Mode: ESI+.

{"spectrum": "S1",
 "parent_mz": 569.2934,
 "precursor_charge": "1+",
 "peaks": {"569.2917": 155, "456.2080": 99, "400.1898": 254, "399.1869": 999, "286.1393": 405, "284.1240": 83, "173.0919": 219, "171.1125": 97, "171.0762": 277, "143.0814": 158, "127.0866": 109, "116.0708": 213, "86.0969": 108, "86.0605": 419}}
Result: Main product ions: 399.1869 C17H27N4O7+, 286.1393 C12H20N3O5+, 86.0605 C4H8NO+. Best ion formula, uncertain: C25H41N6O9+. Estimated probability 0.69. Retention 1.3 min.

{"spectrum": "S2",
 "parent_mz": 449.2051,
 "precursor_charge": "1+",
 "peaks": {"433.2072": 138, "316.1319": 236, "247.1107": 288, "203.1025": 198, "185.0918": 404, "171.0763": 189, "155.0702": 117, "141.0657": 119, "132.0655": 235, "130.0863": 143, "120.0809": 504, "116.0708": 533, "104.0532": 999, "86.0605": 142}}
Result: Main product ions: 185.0918 C8H13N2O3+, 120.0809 C8H10N+, 116.0708 C5H10NO2+, 104.0532 C4H10NS+. [M+H]+ of C18H32N4O7S; a weak lead is CSCCC(NC(=O)C(NC(=O)C(N)C(C)O)C(C)O)C(=O)N1CCCC1C(=O)O or something close to it. Estimated probability 0.51. Retention 1.3 min.
Chance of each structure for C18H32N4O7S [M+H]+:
  CSCCC(NC(=O)C(NC(=O)C(N)C(C)O)C(C)O)C(=O)N1CCCC1C(=O)O 23%
  CSCCC(N)C(=O)NC(C(=O)NC(C(=O)N1CCCC1C(=O)O)C(C)O)C(C)O (in silico) 3%
  something else 74%

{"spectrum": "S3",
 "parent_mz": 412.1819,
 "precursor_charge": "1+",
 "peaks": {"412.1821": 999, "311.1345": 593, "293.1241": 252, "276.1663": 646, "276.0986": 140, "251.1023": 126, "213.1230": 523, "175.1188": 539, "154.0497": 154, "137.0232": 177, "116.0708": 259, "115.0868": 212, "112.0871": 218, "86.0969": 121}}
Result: Candidate ion formulas, none certain: C17H26N5O7+ 0.25. By mass alone: 154.0497 C7H8NO3+, 116.0708 C5H10NO2+, 115.0868 C5H11N2O+, 112.0871 C5H10N3+, 86.0969 C5H12N+. Retention 1.4 min.

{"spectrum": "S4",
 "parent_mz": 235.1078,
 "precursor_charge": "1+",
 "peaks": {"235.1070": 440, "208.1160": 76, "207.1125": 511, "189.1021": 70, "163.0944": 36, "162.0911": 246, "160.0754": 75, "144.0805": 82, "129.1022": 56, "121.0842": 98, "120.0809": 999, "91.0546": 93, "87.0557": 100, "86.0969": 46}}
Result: Fragments: 207.1125 C11H15N2O2+, 162.0911 C10H12NO+, 120.0809 C8H10N+. [M+H]+ of C12H14N2O3; a weak lead is CYCLO(-PHE-SER), O=C1NC(Cc2ccccc2)C(=O)NC1CO or something close to it. Likely class: Carboxylic acids and derivatives. Estimated probability 0.60. Retention 1.4 min.
Chance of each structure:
  CYCLO(-PHE-SER), O=C1NC(Cc2ccccc2)C(=O)NC1CO as [M+H]+ 60%
  Ser-phe, NC(CO)C(=O)NC(Cc1ccccc1)C(=O)O as [M+H-H2O]+ 6%
  something else 34%

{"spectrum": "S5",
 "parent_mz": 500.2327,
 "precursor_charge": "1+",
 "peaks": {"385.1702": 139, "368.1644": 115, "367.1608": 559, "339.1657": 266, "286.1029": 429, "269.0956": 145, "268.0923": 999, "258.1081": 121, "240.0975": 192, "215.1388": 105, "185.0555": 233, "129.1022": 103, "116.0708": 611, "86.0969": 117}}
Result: By mass alone: 129.1022 C6H13N2O+, 116.0708 C5H10NO2+, 86.0969 C5H12N+. Retention 1.4 min.

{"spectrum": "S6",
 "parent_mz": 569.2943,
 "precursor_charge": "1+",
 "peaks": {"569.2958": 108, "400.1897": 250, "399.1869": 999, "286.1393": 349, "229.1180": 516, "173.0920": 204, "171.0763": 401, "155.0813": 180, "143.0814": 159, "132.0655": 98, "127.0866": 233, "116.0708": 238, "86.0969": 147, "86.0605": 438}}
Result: Fragments: 399.1869 C17H27N4O7+, 229.1180 C10H17N2O4+, 86.0605 C4H8NO+. Likely formula C25H40N6O9 ([M+H]+, ion C25H41N6O9+). Estimated probability 0.86. Retention 1.4 min.
Chance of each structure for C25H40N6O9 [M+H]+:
  CC(C)CC(NC(=O)CN)C(=O)N1CC(O)CC1C(=O)NCC(=O)N1CCCC1C(=O)N1CC(O)CC1C(=O)O (in silico) 8%
  CCC(C)C(NC(=O)CN)C(=O)N1CC(O)CC1C(=O)NCC(=O)N1CCCC1C(=O)N1CC(O)CC1C(=O)O (in silico) 3%
  something else 89%

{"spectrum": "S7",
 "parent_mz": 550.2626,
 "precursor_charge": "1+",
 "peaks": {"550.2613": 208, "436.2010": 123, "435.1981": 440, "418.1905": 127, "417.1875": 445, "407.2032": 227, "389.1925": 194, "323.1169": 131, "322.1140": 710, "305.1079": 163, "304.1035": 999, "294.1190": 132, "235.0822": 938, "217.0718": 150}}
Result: Main product ions: 417.1875 C19H25N6O5+, 322.1140 C13H16N5O5+, 235.0822 C10H11N4O3+. Likely formula C24H35N7O8 ([M+H]+, ion C24H36N7O8+). Estimated probability 0.84. Retention 1.5 min.

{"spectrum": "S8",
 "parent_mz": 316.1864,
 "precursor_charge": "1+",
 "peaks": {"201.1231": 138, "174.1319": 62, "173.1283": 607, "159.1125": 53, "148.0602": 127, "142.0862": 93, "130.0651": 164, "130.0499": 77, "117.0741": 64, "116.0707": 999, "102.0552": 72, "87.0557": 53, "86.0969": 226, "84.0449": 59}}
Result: Peaks explained: 201.1231 C9H17N2O3+, 173.1283 C8H17N2O2+, 148.0602 C5H10NO4+, 130.0651 C9H8N+, 116.0707 C5H10NO2+, 86.0969 C5H12N+. Likely formula C14H25N3O5 ([M+H]+, ion C14H26N3O5+). Estimated probability 0.94. Retention 1.6 min.
Chance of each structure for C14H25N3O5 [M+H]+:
  Ser-Ile-Pro, CCC(C)C(NC(=O)C(N)CO)C(=O)N1CCCC1C(=O)O 22%
  Ser-Leu-Pro, CC(C)CC(NC(=O)C(N)CO)C(=O)N1CCCC1C(=O)O 17%
  something else 61%

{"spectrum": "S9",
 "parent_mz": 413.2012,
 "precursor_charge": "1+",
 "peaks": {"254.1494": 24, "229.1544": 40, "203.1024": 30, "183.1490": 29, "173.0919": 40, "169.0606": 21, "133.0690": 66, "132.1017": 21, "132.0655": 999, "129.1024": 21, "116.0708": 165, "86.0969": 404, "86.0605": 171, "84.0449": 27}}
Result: By mass alone: 132.0655 C5H10NO3+, 116.0708 C5H10NO2+, 86.0969 C5H12N+, 86.0605 C4H8NO+. Retention 1.6 min.

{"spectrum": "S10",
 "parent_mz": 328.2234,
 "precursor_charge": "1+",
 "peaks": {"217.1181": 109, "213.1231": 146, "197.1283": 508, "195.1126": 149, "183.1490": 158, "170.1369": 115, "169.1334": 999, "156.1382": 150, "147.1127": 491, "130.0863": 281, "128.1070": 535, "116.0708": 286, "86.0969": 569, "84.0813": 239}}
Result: Best ion formula, uncertain: C16H30N3O4+. A better scan would help confirm this. Estimated probability 0.54. Retention 1.7 min.
Chance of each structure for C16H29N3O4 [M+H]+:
  Val-Leu-Pro, CC(C)CC(NC(=O)C(N)C(C)C)C(=O)N1CCCC1C(=O)O 14%
  Val-Ile-Pro, CCC(C)C(NC(=O)C(N)C(C)C)C(=O)N1CCCC1C(=O)O 5%
  Diprotin B, CC(C)CC(NC(=O)C1CCCN1C(=O)C(N)C(C)C)C(=O)O 3%
  something else 78%

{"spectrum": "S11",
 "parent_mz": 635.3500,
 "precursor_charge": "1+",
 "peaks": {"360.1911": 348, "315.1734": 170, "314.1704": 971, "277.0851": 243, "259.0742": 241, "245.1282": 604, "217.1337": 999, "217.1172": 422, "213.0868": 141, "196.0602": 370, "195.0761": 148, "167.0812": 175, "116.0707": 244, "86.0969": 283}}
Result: By mass alone: 167.0812 C8H11N2O2+, 116.0707 C5H10NO2+, 86.0969 C5H12N+. Retention 1.8 min.

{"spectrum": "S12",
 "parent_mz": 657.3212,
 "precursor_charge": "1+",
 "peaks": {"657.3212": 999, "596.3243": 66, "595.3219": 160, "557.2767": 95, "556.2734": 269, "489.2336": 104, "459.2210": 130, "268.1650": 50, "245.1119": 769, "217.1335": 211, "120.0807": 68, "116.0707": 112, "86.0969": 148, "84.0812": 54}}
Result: Likely formula C30H46N6O9 ([M+Na]+, ion C30H46N6NaO9+). A better scan would help confirm this. Estimated probability 0.73. Retention 1.8 min.

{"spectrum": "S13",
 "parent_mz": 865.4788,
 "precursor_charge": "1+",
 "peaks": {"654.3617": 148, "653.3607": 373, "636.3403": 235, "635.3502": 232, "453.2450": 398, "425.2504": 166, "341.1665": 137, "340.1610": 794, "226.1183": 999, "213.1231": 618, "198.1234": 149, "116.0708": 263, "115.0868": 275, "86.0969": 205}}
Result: Assigned ions: 226.1183 C10H16N3O3+, 213.1231 C10H17N2O3+. Best ion formula, uncertain: C39H65N10O12+. Estimated probability 0.51. Retention 1.8 min.

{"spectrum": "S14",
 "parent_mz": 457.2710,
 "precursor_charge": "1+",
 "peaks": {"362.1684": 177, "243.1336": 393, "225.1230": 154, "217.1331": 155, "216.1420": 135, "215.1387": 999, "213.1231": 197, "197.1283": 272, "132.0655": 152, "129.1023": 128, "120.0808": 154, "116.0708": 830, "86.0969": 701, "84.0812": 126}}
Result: By mass alone: 132.0655 C5H10NO3+, 129.1023 C6H13N2O+, 120.0808 C8H10N+, 116.0708 C5H10NO2+, 86.0969 C5H12N+. Retention 1.8 min.

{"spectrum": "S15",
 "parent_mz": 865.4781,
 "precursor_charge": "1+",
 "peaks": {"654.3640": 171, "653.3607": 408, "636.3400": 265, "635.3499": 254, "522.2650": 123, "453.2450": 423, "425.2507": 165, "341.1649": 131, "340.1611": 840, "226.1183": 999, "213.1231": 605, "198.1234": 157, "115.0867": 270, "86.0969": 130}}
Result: Assigned ions: 226.1183 C10H16N3O3+, 213.1231 C10H17N2O3+. Best ion formula, uncertain: C39H65N10O12+. Estimated probability 0.51. Retention 1.9 min.

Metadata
Sample origin: Rothia sp.
MS platform: Q-Exactive
Preparation in this study: Methanol extracts of Rothia isolates analysed by non-targeted LC-MS/MS on a Q-Exactive.
Extract: methanol
Strain: isolate 32
Data set: Rothia Isolates
Tags: Metabolic profile, Rothia, Valinomycin, non-targeted LC-MS/MS
